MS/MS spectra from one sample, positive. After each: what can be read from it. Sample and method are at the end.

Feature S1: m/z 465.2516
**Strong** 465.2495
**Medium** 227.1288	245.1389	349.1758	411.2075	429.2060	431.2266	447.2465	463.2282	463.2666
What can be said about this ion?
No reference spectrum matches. No formula scored well. Eluted at 3.9 min.

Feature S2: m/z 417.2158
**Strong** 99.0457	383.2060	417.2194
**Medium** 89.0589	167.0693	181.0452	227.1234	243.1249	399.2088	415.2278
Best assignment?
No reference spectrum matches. No formula scored well. By mass alone: 89.0589 C4H9O2+. Possible markers: 89.0589 (polyethylene glycol unit). Eluted at 4.0 min.

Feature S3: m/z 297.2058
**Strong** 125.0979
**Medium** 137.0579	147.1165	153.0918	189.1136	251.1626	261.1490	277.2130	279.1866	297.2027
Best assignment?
Tentative composition C17H29O4+. Some main peaks are unassigned, so the spectrum may be mixed. Eluted at 4.3 min.

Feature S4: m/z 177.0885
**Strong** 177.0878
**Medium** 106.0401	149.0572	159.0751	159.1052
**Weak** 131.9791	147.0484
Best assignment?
Ion formula C9H14NaO2+; adduct and structure open. This ion alone may not settle the call. Eluted at 4.4 min.

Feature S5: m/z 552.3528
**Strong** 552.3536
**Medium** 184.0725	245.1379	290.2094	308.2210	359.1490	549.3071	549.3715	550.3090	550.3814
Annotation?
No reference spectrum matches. No formula scored well. Eluted at 4.6 min.

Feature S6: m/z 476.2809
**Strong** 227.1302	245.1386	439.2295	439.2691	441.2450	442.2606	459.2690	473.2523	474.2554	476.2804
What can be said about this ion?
Tentative composition C21H43NNaO9+. This ion alone may not settle the call. Eluted at 4.6 min.

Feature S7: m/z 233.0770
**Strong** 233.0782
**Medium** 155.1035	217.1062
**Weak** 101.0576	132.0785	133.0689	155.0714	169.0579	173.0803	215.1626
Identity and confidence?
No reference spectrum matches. No formula scored well. Eluted at 4.8 min.

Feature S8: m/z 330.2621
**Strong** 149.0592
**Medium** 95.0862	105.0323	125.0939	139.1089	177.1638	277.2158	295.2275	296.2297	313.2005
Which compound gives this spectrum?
Tentative composition C18H36NO4+. Eluted at 4.9 min.
Peak assignments: m/z 295.2275 C18H31O3+ loss of H2O + NH3; m/z 277.2158 C18H29O2+ loss of 2 H2O + NH3; m/z 177.1638 C13H21+ loss of C5H15NO4; m/z 149.0592 C9H9O2+ loss of C9H27NO2; m/z 105.0323 C7H5O+; m/z 95.0862 C7H11+

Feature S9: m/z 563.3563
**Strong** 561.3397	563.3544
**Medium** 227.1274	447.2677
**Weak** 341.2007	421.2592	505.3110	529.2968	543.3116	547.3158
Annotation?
Tentative composition C30H52NaO8+. Eluted at 5.0 min.

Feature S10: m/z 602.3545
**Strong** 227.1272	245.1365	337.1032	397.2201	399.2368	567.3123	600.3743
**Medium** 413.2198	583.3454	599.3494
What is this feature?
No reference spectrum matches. No formula scored well. Eluted at 5.7 min.

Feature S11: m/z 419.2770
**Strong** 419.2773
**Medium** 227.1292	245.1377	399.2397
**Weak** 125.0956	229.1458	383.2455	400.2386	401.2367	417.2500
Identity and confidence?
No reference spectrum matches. No formula scored well. Eluted at 5.7 min.

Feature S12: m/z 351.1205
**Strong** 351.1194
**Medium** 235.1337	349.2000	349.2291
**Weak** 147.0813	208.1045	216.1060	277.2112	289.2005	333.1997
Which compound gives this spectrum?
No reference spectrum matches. No formula scored well. Eluted at 6.0 min.

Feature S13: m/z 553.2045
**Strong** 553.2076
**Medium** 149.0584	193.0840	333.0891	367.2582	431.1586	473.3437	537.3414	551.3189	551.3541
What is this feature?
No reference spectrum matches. No formula scored well. Eluted at 6.4 min.

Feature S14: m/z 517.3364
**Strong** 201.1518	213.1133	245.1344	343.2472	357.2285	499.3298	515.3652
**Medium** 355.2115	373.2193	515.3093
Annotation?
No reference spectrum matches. No formula scored well. Eluted at 6.4 min.

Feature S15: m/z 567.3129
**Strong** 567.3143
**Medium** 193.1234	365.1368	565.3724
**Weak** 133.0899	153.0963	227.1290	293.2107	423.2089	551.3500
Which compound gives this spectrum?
Ion formula C28H48NaO10+; adduct and structure open. This ion alone may not settle the call. Eluted at 6.4 min.

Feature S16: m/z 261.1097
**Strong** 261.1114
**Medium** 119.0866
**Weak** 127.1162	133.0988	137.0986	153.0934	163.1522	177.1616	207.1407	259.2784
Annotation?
Tentative composition C13H18NaO4+. Eluted at 7.3 min.

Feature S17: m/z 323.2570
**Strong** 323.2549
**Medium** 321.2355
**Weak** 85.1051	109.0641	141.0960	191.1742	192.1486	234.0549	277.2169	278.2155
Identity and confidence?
Tentative composition C20H35O3+. Eluted at 7.5 min.

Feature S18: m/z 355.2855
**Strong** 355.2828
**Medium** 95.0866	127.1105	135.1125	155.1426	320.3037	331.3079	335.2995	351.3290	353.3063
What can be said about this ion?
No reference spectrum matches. No formula scored well. By mass alone: 95.0866 C7H11+. Eluted at 7.8 min.

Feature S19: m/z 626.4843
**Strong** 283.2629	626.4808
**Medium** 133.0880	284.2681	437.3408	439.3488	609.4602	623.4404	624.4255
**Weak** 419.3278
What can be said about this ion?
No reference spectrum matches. No formula scored well. Precursor loses NH3 to 609.4602. Eluted at 7.8 min.

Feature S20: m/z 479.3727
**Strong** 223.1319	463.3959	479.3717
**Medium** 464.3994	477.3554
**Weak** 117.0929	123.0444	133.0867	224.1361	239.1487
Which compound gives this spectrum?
Tentative composition C29H51O5+. Eluted at 8.2 min.

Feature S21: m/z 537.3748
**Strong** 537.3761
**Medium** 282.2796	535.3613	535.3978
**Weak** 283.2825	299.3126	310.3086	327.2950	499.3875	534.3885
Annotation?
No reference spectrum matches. No formula scored well. Eluted at 8.3 min.

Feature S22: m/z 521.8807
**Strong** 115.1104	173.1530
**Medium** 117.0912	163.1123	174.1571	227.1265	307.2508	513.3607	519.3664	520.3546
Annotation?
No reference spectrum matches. No formula scored well. By mass alone: 163.1123 C11H15O+. Eluted at 8.4 min.

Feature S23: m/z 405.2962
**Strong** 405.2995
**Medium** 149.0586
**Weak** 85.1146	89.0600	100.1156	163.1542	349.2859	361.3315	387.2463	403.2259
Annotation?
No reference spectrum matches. No formula scored well. By mass alone: 163.1542 C6H19N4O+, 89.0600 C4H9O2+. Possible markers: 89.0600 (polyethylene glycol unit). Eluted at 8.5 min.

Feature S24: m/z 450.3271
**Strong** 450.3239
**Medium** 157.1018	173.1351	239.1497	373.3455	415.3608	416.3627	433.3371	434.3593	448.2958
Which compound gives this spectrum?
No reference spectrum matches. No formula scored well. By mass alone: 157.1018 C12H13+. Eluted at 8.6 min.

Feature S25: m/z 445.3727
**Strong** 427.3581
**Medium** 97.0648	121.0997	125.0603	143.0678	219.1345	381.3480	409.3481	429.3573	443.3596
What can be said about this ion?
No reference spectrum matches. No formula scored well. By mass alone: 125.0603 C7H9O2+. Eluted at 8.7 min.

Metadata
Source given for the study: Homo sapiens
Acquired on: maXis
Preparation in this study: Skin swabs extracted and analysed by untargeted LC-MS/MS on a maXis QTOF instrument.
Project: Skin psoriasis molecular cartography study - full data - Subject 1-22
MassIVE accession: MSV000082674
